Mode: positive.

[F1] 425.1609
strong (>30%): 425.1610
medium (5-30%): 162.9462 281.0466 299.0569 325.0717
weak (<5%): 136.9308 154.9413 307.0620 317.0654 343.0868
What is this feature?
Reads as metal adduct ion. RT 4.4 min.

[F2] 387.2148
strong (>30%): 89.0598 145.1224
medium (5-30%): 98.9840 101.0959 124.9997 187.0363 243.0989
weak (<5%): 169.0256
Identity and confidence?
Likely bis[2-(2-butoxyethoxy)ethyl] hydrogen phosphate, CCCCOCCOCCOP(=O)(O)OCCOCCOCCCC (C16H35O8P, [M+H]+). RT 4.4 min.
Candidates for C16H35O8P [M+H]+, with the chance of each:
  bis[2-(2-butoxyethoxy)ethyl] hydrogen phosphate, CCCCOCCOCCOP(=O)(O)OCCOCCOCCCC: 0.70
  not listed: 0.30
Peak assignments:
  89.0598: C4H9O2+
  98.9840: H4O4P+
  101.0959: C6H13O+ (*CCOCCCC)
  124.9997: C2H6O4P+
  145.1224: C8H17O2+ (*CCOCCOCCCC)
  169.0256: C4H10O5P+
  187.0363: C4H12O6P+
  243.0989: C8H20O6P+ (*OP(=O)(O)OCCOCCOCCCC)

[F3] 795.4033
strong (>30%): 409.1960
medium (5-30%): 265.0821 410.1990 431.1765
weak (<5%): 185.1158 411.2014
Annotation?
Tentative composition C32H70NaO16P2+. RT 4.5 min.

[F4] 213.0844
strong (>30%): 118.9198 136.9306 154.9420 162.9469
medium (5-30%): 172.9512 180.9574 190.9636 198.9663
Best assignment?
Reads as inorganic or metal-containing ion. RT 4.5 min.

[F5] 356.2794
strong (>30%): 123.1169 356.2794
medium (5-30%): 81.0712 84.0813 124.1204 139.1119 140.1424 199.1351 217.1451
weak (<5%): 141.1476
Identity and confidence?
Ion C20H38NO4+, likely [M+H]+ of C20H37NO4; structure open. This scan alone may not settle the call. RT 4.8 min.
Peak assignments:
  84.0813: C5H10N+
  123.1169: C9H15+
  139.1119: C9H15O+
  140.1424: C9H18N+
  356.2794: C20H38NO4+ (precursor)

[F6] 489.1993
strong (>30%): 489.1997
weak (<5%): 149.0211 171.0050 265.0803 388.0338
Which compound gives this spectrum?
Tentative composition C26H30N2NaO6+. This scan alone may not settle the call. RT 4.8 min.

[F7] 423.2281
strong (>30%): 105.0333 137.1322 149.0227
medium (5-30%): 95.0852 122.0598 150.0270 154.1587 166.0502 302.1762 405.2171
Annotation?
Ion C25H31N2O4+, likely [M+H]+ of C25H30N2O4; structure open. RT 5.2 min.
Peak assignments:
  95.0852: C7H11+
  105.0333: C7H5O+
  122.0598: C7H8NO+
  137.1322: C10H17+
  149.0227: C8H5O3+
  154.1587: C10H20N+
  166.0502: C8H8NO3+
  302.1762: C21H22N2+•
  405.2171: C25H29N2O3+ (loss of H2O)

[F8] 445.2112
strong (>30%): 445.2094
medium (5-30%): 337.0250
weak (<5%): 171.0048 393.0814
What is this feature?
Composition C25H30N2NaO4+; not identified further. Another ion of the same compound would help confirm this. RT 5.2 min.

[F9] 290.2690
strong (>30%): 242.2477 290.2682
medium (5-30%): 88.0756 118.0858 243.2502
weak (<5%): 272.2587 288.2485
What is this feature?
Tentative composition C16H36NO3+. RT 5.3 min.
Candidates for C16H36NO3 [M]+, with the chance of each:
  dodecyl-hydroxy-bis(2-hydroxyethyl)azanium, CCCCCCCCCCCC[N+](O)(CCO)CCO: 0.43
  not listed: 0.57
Peak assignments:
  88.0756: C4H10NO+
  118.0858: C5H12NO2+ (loss of C11H24O)
  242.2477: C15H32NO+ (loss of CH4O2)
  272.2587: C16H34NO2+ (loss of H2O)
  290.2682: C16H36NO3+ (precursor)

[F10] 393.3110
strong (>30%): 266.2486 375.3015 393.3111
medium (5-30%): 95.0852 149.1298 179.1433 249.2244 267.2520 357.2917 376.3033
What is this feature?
Composition C23H41N2O3+; not identified further. RT 5.4 min.

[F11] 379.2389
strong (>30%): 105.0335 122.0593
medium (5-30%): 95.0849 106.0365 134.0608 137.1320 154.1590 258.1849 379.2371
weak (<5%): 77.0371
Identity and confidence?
[M+H]+ of C24H30N2O2; best candidate, uncertain: N-[(5-benzamido-1,3,3-trimethylcyclohexyl)methyl]benzamide, CC1(C)CC(NC(=O)c2ccccc2)CC(C)(CNC(=O)c2ccccc2)C1. Class: Benzene and substituted derivatives. RT 5.6 min.
Candidates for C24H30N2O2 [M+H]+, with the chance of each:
  N-[(5-benzamido-1,3,3-trimethylcyclohexyl)methyl]benzamide, CC1(C)CC(NC(=O)c2ccccc2)CC(C)(CNC(=O)c2ccccc2)C1: 0.65
  N-[4-(2-benzamidopropan-2-yl)-1-methylcyclohexyl]benzamide, CC1(NC(=O)c2ccccc2)CCC(C(C)(C)NC(=O)c2ccccc2)CC1: 0.04
  not listed: 0.31
Peak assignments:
  95.0849: C7H11+
  105.0335: C7H5O+
  122.0593: C7H8NO+
  134.0608: C8H8NO+
  137.1320: C10H17+
  154.1590: C10H20N+
  258.1849: C17H24NO+ (loss of C7H7NO)
  379.2371: C24H31N2O2+ (precursor)

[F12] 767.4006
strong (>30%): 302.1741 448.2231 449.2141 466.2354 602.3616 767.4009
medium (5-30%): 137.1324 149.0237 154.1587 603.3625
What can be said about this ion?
Ion C44H55N4O8+, likely [M+H]+ of C44H54N4O8; structure open. RT 5.7 min.
Peak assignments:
  137.1324: C10H17+
  149.0237: C8H5O3+
  154.1587: C10H20N+
  302.1741: C18H24NO3+
  448.2231: C26H30N3O4+
  449.2141: C22H31N3O7+•
  602.3616: C41H48NO3+ (loss of C3H7N3O5)
  767.4009: C44H55N4O8+ (precursor)

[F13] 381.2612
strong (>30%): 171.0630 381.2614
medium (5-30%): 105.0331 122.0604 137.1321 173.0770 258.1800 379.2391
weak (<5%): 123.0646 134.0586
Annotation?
Low-mass fragments fit 137.1321 C10H17+, 122.0604 C7H8NO+. Formula: undetermined. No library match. RT 5.9 min.

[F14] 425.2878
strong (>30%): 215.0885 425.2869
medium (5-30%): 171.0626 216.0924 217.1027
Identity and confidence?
Ion C22H42NaO6+, likely [M+Na]+ of C22H42O6; structure open. RT 5.9 min.
Peak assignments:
  171.0626: C6H12NaO4+
  215.0885: C8H16NaO5+
  425.2869: C22H42NaO6+ (precursor)

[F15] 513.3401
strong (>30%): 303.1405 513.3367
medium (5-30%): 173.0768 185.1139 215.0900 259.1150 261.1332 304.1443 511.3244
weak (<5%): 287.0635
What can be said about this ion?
Tentative composition C26H50NaO8+. RT 6.0 min.
Peak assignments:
  185.1139: C8H18NaO3+
  259.1150: C10H20NaO6+
  261.1332: C12H21O6+
  303.1405: C12H24NaO7+
  513.3367: C26H50NaO8+ (precursor)

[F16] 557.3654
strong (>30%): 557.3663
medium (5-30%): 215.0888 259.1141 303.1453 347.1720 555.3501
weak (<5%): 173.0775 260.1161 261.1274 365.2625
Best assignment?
Tentative composition C28H54NaO9+. RT 6.0 min.

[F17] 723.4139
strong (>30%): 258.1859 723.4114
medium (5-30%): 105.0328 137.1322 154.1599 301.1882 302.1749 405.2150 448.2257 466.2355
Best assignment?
Ion C43H55N4O6+, likely [M+H]+ of C43H54N4O6; structure open. RT 6.0 min.
Peak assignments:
  105.0328: C7H5O+
  137.1322: C10H17+
  302.1749: C18H24NO3+
  405.2150: C22H31NO6+•
  448.2257: C31H30NO2+
  723.4114: C43H55N4O6+ (precursor)

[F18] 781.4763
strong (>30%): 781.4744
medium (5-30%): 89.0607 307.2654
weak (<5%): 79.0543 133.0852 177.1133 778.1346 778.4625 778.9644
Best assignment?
Tentative composition C42H69O13+. This scan alone may not settle the call. RT 6.6 min.

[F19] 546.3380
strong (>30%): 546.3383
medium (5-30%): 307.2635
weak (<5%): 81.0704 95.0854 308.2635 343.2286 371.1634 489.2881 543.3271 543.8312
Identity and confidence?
Low-mass fragments fit 95.0854 C7H11+, 81.0704 C6H9+. Formula: undetermined. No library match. RT 6.7 min.

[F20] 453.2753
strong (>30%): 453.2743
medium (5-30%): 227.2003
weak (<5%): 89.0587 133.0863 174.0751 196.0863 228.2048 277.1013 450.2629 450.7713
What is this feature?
[M+H]+ of C27H36N2O4; best candidate, uncertain: Repaglinide, CCOc1cc(CC(=O)NC(CC(C)C)c2ccccc2N2CCCCC2)ccc1C(=O)O. This scan alone may not settle the call. RT 6.9 min.
Candidates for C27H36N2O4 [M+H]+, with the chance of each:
  Repaglinide, CCOc1cc(CC(=O)NC(CC(C)C)c2ccccc2N2CCCCC2)ccc1C(=O)O: 0.56
  not listed: 0.44
Peak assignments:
  174.0751: C7H12NO4+
  227.2003: C14H27O2+
  453.2743: C27H37N2O4+ (precursor)

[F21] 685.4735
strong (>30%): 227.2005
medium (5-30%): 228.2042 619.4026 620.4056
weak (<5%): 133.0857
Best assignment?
Likely CCCCCCCCCCCC(=O)OCCOCCOCCOCCOCCOCCOCCOCCOCCOCCOCCO or a close isomer (C34H68O13, [M+H]+). RT 6.9 min.
Candidates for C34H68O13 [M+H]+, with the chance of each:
  CCCCCCCCCCCC(=O)OCCOCCOCCOCCOCCOCCOCCOCCOCCOCCOCCO: 0.73
  not listed: 0.27
Peak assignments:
  133.0857: C6H13O3+
  227.2005: C14H27O2+
  619.4026: C32H59O11+ (loss of C2H10O2)

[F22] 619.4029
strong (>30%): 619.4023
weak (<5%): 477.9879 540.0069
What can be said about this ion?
Tentative composition C30H60NaO11+. This scan alone may not settle the call. RT 7.0 min.

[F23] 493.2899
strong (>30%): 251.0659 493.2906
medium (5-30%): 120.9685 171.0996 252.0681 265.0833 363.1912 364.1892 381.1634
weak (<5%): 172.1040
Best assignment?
Ion C22H47NaO8P+, likely [M+Na]+ of C22H47O8P; structure open. RT 7.0 min.
Peak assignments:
  120.9685: C2H2O4P+
  171.0996: C7H16NaO3+
  251.0659: C7H17NaO6P+
  363.1912: C15H33NaO6P+ (loss of C7H14O2)
  381.1634: C14H31NaO8P+ (loss of C8H16)
  493.2906: C22H47NaO8P+ (precursor)

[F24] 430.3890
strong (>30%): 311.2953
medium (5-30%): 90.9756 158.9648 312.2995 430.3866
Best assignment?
Composition C25H52NO4+; not identified further. RT 7.3 min.

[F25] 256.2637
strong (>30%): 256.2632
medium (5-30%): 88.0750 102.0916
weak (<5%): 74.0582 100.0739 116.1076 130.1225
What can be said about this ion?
Likely Palmitamide, CCCCCCCCCCCCCCCC(N)=O or a close isomer (C16H33NO, [M+H]+). Class: Fatty Acyls. RT 7.8 min.
Candidates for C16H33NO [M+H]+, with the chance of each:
  Palmitamide, CCCCCCCCCCCCCCCC(N)=O: 0.76
  not listed: 0.24
Peak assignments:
  88.0750: C4H10NO+ (loss of C12H24)
  102.0916: C5H12NO+ (loss of C11H22)
  116.1076: C6H14NO+ (loss of C10H20)
  130.1225: C7H16NO+ (loss of C9H18)
  256.2632: C16H34NO+ (precursor)

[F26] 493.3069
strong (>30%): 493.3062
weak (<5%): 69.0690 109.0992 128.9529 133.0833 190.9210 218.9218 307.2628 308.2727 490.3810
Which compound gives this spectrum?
Tentative composition C30H41N2O4+. This scan alone may not settle the call. RT 7.9 min.

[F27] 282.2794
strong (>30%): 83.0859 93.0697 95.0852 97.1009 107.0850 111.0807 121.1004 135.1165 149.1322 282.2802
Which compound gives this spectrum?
A weak lead: FA 18:1 amide, C18H35NO, [M+H]+. RT 7.9 min.
Peak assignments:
  83.0859: C6H11+ (loss of C12H25NO)
  93.0697: C7H9+ (loss of C11H27NO)
  95.0852: C7H11+ (loss of C11H25NO)
  97.1009: C7H13+ (loss of C11H23NO)
  107.0850: C8H11+ (loss of C10H25NO)
  111.0807: C7H11O+ (loss of C11H25N)
  121.1004: C9H13+ (loss of C9H23NO)
  135.1165: C10H15+ (loss of C8H21NO)
  149.1322: C11H17+ (loss of C7H19NO)
  282.2802: C18H36NO+ (precursor)

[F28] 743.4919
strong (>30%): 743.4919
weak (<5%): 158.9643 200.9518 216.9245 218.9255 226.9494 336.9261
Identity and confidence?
Composition C38H72NaO12+; not identified further. Another ion of the same compound would help confirm this. RT 8.0 min.

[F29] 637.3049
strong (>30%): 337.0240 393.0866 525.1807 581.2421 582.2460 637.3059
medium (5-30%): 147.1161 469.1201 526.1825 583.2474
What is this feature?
Tentative composition C33H51O8P2+. RT 8.2 min.
Candidates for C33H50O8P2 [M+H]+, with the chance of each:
  CC(C)(C)c1ccc(OP2(=O)OCC3(CO2)COP(=O)(Oc2ccc(C(C)(C)C)cc2C(C)(C)C)OC3)c(C(C)(C)C)c1: 0.47
  not listed: 0.53
Peak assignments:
  147.1161: C11H15+
  337.0240: C11H15O8P2+
  393.0866: C15H23O8P2+
  525.1807: C25H35O8P2+ (loss of C8H16)
  581.2421: C29H43O8P2+ (loss of C4H8)
  637.3059: C33H51O8P2+ (precursor)

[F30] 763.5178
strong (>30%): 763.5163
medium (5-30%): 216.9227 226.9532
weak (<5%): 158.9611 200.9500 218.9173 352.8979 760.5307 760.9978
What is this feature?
Tentative composition C38H76NaO13+. This scan alone may not settle the call. RT 8.2 min.

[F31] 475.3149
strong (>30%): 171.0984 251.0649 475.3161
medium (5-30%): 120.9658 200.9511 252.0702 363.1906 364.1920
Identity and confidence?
Ion C23H49NaO6P+, likely [M+Na]+ of C23H49O6P; structure open. Class: Organic phosphoric acids and derivatives. RT 8.5 min.
Peak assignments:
  171.0984: C7H16NaO3+
  251.0649: C7H17NaO6P+
  363.1906: C15H33NaO6P+ (loss of C8H16)
  475.3161: C23H49NaO6P+ (precursor)

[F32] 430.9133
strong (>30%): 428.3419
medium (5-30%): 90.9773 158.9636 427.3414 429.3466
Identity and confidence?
Probably not a sample metabolite as such: salt cluster ion, C6H6O12Na7+. RT 8.6 min.

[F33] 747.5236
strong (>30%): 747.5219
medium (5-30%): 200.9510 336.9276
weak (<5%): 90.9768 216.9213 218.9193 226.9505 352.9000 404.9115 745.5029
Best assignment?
Tentative composition C38H76NaO12+. This scan alone may not settle the call. RT 8.8 min.

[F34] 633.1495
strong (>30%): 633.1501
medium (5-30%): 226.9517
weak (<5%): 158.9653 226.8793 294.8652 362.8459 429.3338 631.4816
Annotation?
Tentative composition C33H31Cl2N4O3S+. This scan alone may not settle the call. RT 8.9 min.

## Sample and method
Source given for the study: Marine Sediment
MS platform: impact
Study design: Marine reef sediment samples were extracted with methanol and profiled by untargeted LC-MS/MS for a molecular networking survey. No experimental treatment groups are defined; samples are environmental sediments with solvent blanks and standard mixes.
This injection: method: C18 RP-UHPLC, positive mode, Bruker maXis Impact; extract: 50% methanol; material: marine reef sediment
Study: SEED Sediment Samples Dec 2018
Accession: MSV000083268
